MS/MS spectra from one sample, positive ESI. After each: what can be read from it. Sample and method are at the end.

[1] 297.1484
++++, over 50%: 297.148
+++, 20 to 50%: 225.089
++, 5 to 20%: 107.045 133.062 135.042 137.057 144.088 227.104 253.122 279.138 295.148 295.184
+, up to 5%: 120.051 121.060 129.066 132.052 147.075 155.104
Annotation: Tentative composition C19H21O3+. Elutes at 186 s.

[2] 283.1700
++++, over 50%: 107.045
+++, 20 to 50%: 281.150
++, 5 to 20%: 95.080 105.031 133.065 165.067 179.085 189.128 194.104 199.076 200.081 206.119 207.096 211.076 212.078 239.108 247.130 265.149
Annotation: Tentative composition C19H23O2+. A better scan would help confirm this. Some main peaks are unassigned, so the spectrum may be mixed. Elutes at 183 s.

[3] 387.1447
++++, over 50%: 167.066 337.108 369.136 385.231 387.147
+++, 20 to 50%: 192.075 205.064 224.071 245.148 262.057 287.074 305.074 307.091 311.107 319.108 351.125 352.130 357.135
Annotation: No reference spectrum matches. Formula: undetermined. Precursor loses CH2O to 357.135, 2 H2O to 351.125. Elutes at 189 s.

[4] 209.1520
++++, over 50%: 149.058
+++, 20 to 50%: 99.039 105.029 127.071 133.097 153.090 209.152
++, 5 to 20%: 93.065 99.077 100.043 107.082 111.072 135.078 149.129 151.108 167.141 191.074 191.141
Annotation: Tentative composition C13H21O2+. A better scan would help confirm this. Some main peaks are unassigned, so the spectrum may be mixed. Elutes at 184 s.

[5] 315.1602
++++, over 50%: 149.057 [C9H9O2+ (C10H14O2 lost)]
+++, 20 to 50%: 133.061
++, 5 to 20%: 107.045 150.063
+, up to 5%: 105.028 108.047 135.078 163.037 [C9H7O3+ (C10H16O lost)] 181.108 191.105 [C12H15O2+ (C7H8O2 lost)] 202.098 211.066 253.088 277.120 296.150 297.141 299.202 313.201
Annotation: Tentative composition C19H23O4+. Elutes at 188 s.

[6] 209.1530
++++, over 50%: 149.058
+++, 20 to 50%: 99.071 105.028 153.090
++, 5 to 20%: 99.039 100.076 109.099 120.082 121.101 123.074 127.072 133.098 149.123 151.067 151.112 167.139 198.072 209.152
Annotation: Tentative composition C13H21O2+. Some main peaks are unassigned, so the spectrum may be mixed. Elutes at 185 s.

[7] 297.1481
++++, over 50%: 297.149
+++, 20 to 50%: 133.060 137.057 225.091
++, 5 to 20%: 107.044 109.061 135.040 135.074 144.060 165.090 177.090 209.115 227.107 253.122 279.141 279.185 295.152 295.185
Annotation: Tentative composition C19H21O3+. Elutes at 187 s.

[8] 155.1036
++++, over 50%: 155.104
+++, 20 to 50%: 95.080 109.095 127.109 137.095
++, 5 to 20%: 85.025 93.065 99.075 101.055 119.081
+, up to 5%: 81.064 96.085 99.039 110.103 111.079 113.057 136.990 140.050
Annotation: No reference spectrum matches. Formula: undetermined. Precursor loses CO to 127.109, 2 H2O to 119.081. Elutes at 185 s.

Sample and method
Source: Homo sapiens
Mass spectrometer: maXis
Clinical group: healthy
Material: skin
Study: DrugMetabolism
